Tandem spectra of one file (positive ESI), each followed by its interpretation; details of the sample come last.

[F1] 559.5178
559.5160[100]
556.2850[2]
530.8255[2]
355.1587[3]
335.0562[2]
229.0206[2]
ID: Composition C34H68N2NaO2+; not identified further. Another ion of the same compound would help confirm this. It comes off at 11.1 min.

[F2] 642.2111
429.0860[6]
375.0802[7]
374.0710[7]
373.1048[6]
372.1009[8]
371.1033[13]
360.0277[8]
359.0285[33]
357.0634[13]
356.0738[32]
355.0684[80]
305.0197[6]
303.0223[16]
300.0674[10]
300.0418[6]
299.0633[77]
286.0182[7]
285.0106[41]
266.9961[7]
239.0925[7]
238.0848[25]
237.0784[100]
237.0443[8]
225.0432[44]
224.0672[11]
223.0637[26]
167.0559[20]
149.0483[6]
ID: Reads as siloxane background ion. It comes off at 10.9 min.

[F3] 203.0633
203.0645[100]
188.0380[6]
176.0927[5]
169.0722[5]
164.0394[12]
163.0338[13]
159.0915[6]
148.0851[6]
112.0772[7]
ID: Tentative composition C11H11N2S+. This scan alone may not settle the call. It comes off at 11.3 min.

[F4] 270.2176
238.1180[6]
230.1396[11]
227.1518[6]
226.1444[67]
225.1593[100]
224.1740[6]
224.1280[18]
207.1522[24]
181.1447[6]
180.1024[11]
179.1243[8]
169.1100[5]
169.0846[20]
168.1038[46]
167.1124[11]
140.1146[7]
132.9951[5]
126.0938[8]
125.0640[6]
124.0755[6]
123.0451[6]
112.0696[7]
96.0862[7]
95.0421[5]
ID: Tentative composition C14H28N3O2+. This scan alone may not settle the call. Much of the strong signal is not assigned to this ion. It comes off at 11.4 min.

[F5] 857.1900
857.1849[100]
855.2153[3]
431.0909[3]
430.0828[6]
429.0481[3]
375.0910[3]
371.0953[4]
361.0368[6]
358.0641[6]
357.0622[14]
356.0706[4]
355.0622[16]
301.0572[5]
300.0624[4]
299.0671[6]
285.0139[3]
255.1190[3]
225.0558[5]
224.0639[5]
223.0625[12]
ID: Reads as siloxane background ion. It comes off at 10.7 min.

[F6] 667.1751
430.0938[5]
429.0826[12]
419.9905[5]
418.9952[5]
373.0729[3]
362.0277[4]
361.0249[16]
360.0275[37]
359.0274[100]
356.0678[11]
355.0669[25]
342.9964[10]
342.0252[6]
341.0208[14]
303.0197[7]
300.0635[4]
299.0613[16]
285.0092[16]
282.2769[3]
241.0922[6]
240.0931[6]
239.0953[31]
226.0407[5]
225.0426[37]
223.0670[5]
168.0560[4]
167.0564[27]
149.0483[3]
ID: Reads as siloxane background ion. It comes off at 10.6 min.

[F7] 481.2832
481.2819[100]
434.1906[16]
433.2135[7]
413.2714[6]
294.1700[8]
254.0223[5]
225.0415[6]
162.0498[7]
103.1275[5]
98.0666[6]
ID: Tentative composition C28H43NaO3P+. Another ion of the same compound would help confirm this. It comes off at 10.7 min.

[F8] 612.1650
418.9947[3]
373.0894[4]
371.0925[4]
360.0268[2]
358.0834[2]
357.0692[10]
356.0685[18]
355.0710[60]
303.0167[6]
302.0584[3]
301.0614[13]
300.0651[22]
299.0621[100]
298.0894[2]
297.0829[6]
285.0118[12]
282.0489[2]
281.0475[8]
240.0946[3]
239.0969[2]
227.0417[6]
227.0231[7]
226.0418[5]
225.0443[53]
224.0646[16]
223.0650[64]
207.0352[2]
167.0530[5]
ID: Reads as siloxane background ion. It comes off at 10.9 min.

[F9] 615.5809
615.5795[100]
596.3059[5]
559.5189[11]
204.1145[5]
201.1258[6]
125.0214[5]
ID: Tentative composition C38H76N2NaO2+. Another ion of the same compound would help confirm this. It comes off at 11.2 min.

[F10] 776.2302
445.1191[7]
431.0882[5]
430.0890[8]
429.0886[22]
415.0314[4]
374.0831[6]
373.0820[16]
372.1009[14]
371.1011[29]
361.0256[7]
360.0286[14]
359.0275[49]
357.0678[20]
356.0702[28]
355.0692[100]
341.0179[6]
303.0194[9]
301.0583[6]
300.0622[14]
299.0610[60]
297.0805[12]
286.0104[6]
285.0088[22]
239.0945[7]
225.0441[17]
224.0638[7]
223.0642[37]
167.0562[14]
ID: Reads as siloxane background ion. It comes off at 11.1 min.

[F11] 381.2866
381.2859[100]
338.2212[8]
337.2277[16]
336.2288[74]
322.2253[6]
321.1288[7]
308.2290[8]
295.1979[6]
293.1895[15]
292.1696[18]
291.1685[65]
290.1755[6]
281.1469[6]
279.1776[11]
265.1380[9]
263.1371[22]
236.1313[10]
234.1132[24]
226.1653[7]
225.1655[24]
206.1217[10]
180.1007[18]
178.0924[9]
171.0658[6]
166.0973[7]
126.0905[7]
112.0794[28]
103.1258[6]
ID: Tentative composition C20H37N4O3+. This scan alone may not settle the call. Much of the strong signal is not assigned to this ion. It comes off at 10.9 min.

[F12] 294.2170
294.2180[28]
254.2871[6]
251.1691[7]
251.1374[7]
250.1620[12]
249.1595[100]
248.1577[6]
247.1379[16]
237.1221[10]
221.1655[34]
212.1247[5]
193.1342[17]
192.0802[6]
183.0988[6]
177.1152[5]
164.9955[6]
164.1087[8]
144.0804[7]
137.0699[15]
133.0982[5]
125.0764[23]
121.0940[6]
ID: Precursor loses C2H7N to 249.1595. Small ions: 144.0804 C10H10N+. It comes off at 11.3 min.

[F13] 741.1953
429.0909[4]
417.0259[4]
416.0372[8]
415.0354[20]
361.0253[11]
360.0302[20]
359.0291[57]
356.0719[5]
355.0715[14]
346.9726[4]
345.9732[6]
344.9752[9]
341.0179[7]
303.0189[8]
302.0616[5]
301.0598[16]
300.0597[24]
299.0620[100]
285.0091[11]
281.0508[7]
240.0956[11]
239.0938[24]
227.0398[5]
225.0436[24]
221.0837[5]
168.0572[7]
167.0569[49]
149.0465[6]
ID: Reads as siloxane background ion. It comes off at 11.1 min.

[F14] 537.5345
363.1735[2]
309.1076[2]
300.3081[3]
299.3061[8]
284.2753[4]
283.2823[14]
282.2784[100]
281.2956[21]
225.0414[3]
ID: [M+H]+ of C34H68N2O2; a weak lead is N-[2-(hexadecanoylamino)ethyl]hexadecanamide, CCCCCCCCCCCCCCCC(=O)NCCNC(=O)CCCCCCCCCCCCCCC or something close to it. This scan alone may not settle the call. It comes off at 11.0 min.
Ranked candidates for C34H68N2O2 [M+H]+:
67% N-[2-(hexadecanoylamino)ethyl]hexadecanamide, CCCCCCCCCCCCCCCC(=O)NCCNC(=O)CCCCCCCCCCCCCCC
33% something else
Fragment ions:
m/z 299.3061 C18H39N2O+
m/z 282.2784 C18H36NO+
m/z 281.2956 C18H37N2+

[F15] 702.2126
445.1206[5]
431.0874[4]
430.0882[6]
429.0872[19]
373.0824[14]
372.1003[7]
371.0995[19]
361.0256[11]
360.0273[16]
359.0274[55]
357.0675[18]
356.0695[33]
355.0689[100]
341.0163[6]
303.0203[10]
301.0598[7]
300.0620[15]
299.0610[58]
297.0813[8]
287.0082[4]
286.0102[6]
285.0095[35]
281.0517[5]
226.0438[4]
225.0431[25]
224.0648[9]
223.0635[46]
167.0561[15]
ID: Reads as siloxane background ion. It comes off at 10.6 min.

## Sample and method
Acquired on: maXis
Method: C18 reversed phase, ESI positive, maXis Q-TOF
Run type: blank
Dataset: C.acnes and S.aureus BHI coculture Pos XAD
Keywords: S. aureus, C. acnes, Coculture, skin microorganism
